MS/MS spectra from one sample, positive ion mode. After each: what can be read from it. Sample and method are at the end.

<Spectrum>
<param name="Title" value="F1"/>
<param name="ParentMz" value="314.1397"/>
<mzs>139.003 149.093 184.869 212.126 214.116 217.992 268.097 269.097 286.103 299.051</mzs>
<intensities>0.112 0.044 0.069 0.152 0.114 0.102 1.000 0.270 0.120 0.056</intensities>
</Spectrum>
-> [M+H]+ of C18H19NO4; best candidate, uncertain: Coumarin 314, CCOC(=O)c1cc2cc3c4c(c2oc1=O)CCCN4CCC3. A better scan would help confirm this. Retention 5.2 min.
Annotated peaks: 268.097 C16H14NO3+
Chance of each structure for C18H19NO4 [M+H]+: Coumarin 314, CCOC(=O)c1cc2cc3c4c(c2oc1=O)CCCN4CCC3 (0.64); not listed (0.36)

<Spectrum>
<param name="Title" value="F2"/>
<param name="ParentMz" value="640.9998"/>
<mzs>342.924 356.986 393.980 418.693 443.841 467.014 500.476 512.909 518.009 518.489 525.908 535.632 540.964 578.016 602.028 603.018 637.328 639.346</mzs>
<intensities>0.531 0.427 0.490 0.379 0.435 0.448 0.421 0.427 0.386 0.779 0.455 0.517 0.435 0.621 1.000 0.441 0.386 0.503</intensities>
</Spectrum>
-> No annotation. Retention 5.3 min.

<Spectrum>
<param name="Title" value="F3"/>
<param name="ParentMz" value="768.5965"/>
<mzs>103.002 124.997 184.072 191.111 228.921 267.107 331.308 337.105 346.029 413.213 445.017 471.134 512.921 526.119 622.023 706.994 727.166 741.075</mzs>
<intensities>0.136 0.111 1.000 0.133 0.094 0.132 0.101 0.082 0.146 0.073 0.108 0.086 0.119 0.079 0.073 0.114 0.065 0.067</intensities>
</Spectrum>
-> Tentative composition C44H83NO7P+. A better scan would help confirm this. Retention 6.6 min.
Annotated peaks: 103.002 C3H3O4+; 184.072 C5H15NO4P+

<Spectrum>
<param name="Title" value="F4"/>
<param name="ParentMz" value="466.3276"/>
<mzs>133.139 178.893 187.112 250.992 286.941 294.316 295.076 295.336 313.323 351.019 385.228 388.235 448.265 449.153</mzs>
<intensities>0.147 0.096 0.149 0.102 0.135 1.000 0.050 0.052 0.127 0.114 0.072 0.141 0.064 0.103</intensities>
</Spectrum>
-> A weak lead: LPE O-18:1, C23H48NO6P, [M+H]+. A better scan would help confirm this. Retention 6.7 min.
Annotated peaks: 187.112 C13H15O+; 294.316 C20H40N+; 295.336 C21H43+

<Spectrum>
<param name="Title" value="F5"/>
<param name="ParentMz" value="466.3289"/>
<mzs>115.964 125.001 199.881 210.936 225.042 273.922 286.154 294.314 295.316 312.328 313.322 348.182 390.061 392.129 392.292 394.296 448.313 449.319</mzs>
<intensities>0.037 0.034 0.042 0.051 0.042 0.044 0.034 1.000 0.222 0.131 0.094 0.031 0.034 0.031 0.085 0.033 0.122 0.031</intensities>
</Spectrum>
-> Composition C23H49NO6P+; not identified further. A better scan would help confirm this. Retention 6.7 min.
Annotated peaks: 294.314 C20H40N+; 312.328 C20H42NO+; 392.292 C20H43NO4P+

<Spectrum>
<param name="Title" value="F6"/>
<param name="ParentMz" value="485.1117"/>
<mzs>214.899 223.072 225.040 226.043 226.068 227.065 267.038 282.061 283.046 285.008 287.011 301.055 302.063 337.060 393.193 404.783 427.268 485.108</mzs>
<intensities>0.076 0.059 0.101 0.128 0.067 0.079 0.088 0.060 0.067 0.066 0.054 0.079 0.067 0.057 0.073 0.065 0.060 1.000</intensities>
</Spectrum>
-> Tentative composition C23H21F3N2NaO3S+. This ion alone may not settle the call. Retention 7.1 min.
Annotated peaks: 225.040 C8H11F2O3S+; 485.108 C23H21F3N2NaO3S+ (precursor)

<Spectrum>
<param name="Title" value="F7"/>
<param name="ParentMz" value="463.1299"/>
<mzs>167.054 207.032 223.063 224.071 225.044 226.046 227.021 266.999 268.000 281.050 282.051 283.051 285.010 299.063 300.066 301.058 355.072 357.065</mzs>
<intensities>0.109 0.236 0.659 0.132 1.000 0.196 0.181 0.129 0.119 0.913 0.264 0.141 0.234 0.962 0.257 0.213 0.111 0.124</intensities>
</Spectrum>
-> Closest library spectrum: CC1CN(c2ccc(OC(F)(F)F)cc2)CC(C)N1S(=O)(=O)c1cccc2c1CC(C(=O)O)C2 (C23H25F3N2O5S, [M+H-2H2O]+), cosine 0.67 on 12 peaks; too weak to name it. Retention 7.1 min.

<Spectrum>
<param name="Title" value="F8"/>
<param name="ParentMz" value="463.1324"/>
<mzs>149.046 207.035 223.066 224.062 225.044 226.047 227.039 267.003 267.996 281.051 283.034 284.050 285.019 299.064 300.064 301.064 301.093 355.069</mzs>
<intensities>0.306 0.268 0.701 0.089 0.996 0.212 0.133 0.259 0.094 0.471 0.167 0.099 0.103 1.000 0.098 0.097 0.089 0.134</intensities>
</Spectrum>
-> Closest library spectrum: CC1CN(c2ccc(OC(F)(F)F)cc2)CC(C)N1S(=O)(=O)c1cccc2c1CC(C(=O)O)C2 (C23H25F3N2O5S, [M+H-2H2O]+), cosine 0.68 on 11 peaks; too weak to name it. Retention 7.2 min.

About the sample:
Acquired on: maXis
Run type: blank
Method: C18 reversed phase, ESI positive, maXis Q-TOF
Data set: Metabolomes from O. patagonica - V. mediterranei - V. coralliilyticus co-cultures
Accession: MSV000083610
